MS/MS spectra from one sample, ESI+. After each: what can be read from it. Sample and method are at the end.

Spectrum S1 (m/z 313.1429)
strong (>30%): 91.0541 [C7H7+]
medium (5-30%): 65.0387 [C5H5+] 149.0232 [C8H5O3+]
weak (<5%): 51.0233 53.0025 57.0701 63.0232 92.0574 205.0859
Annotation: Likely Benzyl butyl phthalate, CCCCOC(=O)c1ccccc1C(=O)OCc1ccccc1 or a close isomer (C19H20O4, [M+H]+). Confidence 0.83. Observed at 782 s.
Candidates for C19H20O4 [M+H]+, with the chance of each: Benzyl butyl phthalate, CCCCOC(=O)c1ccccc1C(=O)OCc1ccccc1 0.83; none of these 0.17

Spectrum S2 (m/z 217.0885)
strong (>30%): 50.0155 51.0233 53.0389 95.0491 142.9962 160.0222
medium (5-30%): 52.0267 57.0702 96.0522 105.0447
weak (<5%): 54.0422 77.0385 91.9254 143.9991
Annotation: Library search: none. Formula candidates: C10H17O3S+ (55% of fragment height). Fragments with one fitting formula: 95.0491 C6H7O+, 57.0702 C4H9+, 53.0389 C4H5+, 51.0233 C4H3+. Observed at 783 s.

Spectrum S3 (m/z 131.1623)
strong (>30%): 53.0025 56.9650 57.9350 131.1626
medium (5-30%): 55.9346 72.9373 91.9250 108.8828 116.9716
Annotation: Likely inorganic or metal-containing ion. A better scan would help confirm this. Confidence 0.78. Observed at 783 s.

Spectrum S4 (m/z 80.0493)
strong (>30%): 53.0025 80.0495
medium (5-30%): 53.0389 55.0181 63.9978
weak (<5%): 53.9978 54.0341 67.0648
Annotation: Composition C5H6N+; not identified further. A better scan would help confirm this. Some main peaks are unassigned, so the spectrum may be mixed. Observed at 785 s.

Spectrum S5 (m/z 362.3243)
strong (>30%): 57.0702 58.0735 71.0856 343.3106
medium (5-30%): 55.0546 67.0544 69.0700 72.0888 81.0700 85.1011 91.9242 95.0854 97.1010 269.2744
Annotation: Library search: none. No confident formula. Fragments with one fitting formula: 97.1010 C7H13+, 95.0854 C7H11+, 85.1011 C6H13+, 81.0700 C6H9+, 71.0856 C5H11+, 69.0700 C5H9+, 67.0544 C5H7+, 57.0702 C4H9+, 55.0546 C4H7+. Observed at 780 s.

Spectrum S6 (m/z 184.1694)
strong (>30%): 184.1695 [precursor]
medium (5-30%): 55.0546 [C4H7+] 57.0701 [C4H9+] 57.9350 69.0700 [C5H9+]
weak (<5%): 53.0025 [C3HO+] 56.9651 79.0540 [C6H7+] 86.0961 [C5H12N+] 91.9210 98.9840 116.9714 124.9995 145.0081
Annotation: Composition C11H22NO+; not identified further. A better scan would help confirm this. Confidence 0.97. Observed at 781 s.

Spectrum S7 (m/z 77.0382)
strong (>30%): 50.0155 [C4H2+•] 51.0233 [C4H3+]
medium (5-30%): 53.0389 77.0386 [precursor]
weak (<5%): 53.0026 61.7169
Annotation: Ion formula probably C6H5+. Confidence 0.67. Observed at 782 s.

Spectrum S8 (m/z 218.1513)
strong (>30%): 50.0156 [C4H2+•] 51.0233 [C4H3+] 53.0390 [C4H5+] 95.0490 [C6H7O+] 96.0525 218.1514 [precursor]
medium (5-30%): 51.0189 52.0267 54.0423 57.0701 [C4H9+] 141.0004 143.9997 160.0229 161.0264
Annotation: Ion C12H21NNaO+, likely [M+Na]+ of C12H21NO; structure open. Another ion of the same compound would help confirm this. Confidence 0.70. Observed at 784 s.

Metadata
Source: Homo sapiens
Instrument: Q Exactive
Sample: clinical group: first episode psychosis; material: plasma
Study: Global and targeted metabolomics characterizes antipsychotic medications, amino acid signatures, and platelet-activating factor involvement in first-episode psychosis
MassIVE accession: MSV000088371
